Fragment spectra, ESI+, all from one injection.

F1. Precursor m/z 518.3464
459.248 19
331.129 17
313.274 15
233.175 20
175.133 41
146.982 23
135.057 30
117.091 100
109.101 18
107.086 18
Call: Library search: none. No formula scored well. Fragments with one fitting formula: 117.091 C6H13O2+, 109.101 C8H13+, 107.086 C8H11+. Elutes at 597 s.

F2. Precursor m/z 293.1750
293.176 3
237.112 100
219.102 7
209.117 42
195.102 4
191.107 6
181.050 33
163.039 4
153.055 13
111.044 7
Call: Likely formula C17H24O4 ([M+H]+, ion C17H25O4+). Elutes at 600 s.

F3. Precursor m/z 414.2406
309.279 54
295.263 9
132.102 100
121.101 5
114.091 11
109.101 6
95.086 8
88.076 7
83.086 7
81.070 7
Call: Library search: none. Tentative formulas, best first: C21H37NO5P+ (100% of fragment height). Fragments with one fitting formula: 132.102 C6H14NO2+, 114.091 C6H12NO+, 95.086 C7H11+. Elutes at 601 s.

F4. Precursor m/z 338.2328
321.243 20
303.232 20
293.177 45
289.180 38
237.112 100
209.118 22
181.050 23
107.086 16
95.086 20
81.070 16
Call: Tentative composition C19H32NO4+. Elutes at 600 s.

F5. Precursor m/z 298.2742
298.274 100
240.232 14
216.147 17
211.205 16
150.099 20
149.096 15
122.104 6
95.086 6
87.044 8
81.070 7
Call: Composition C18H36NO2+; not identified further. Elutes at 650 s.

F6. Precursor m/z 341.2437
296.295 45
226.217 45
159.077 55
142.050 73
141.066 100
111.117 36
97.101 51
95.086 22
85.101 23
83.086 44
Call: Tentative composition C18H33N2O4+. Elutes at 589 s.

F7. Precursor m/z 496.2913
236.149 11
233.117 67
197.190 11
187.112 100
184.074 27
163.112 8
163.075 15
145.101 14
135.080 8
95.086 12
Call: Tentative composition C26H42NO8+. Elutes at 590 s.

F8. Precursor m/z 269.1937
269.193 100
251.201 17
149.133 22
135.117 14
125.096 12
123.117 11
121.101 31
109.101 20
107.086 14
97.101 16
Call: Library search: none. Tentative formulas, best first: C16H29OS+ (87% of fragment height). Fragments with one fitting formula: 149.133 C11H17+, 121.101 C9H13+, 109.101 C8H13+. Elutes at 604 s.

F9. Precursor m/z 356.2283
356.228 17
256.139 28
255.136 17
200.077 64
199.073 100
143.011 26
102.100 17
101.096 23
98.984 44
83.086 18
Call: Likely formula C16H35O6P ([M+H]+, ion C16H36O6P+). The selected precursor is its M+1 isotope peak. Elutes at 617 s.

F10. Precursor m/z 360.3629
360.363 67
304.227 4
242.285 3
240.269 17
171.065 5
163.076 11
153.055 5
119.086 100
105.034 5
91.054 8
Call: Tentatively (4-ethylphenyl)methyl-dimethyl-tetradecylazanium, CCCCCCCCCCCCCC[N+](C)(C)Cc1ccc(CC)cc1 or a related isomer (C25H46N, [M]+). Likely class: Benzene and substituted derivatives. Elutes at 628 s.
Candidates for C25H46N [M]+, with the chance of each: 0.60 (4-ethylphenyl)methyl-dimethyl-tetradecylazanium, CCCCCCCCCCCCCC[N+](C)(C)Cc1ccc(CC)cc1; 0.40 none of these

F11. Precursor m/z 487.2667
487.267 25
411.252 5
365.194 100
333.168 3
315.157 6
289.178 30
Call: Tentative composition C26H40NaO7+. Elutes at 608 s.

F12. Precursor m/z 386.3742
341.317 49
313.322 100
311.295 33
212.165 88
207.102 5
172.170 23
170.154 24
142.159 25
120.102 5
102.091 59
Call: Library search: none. Tentative formulas, best first: C22H48N3O2+ (97% of fragment height). If right, neutral C22H47N3O2, [M+H]+. Losses from the precursor: C2H7N to 341.317. Fragments with one fitting formula: 170.154 C10H20NO+, 142.159 C9H20N+, 102.091 C5H12NO+. Elutes at 630 s.

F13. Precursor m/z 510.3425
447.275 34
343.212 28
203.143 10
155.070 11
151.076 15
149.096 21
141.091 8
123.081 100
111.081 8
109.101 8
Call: Likely formula C28H44O7 ([M+NH4]+, ion C28H48NO7+). Elutes at 607 s.

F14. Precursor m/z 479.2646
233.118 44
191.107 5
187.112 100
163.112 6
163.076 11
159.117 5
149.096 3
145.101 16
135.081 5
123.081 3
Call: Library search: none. Tentative formulas, best first: C26H39O8+ (100% of fragment height). Fragments with one fitting formula: 163.112 C11H15O+, 145.101 C11H13+. Elutes at 590 s.

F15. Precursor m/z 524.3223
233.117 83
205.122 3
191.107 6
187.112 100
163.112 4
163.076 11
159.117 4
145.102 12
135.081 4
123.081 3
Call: Tentative composition C28H46NO8+. Elutes at 590 s.

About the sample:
Source given for the study: Ocean Environmental Samples
Mass spectrometer: Q Exactive
Study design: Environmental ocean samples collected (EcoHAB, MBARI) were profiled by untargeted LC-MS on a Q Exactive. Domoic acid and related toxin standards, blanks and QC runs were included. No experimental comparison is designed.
Sample metadata: method: Q Exactive
Project: 220420 EcoHABMBARI0421 EnvMetabOrbi
Repository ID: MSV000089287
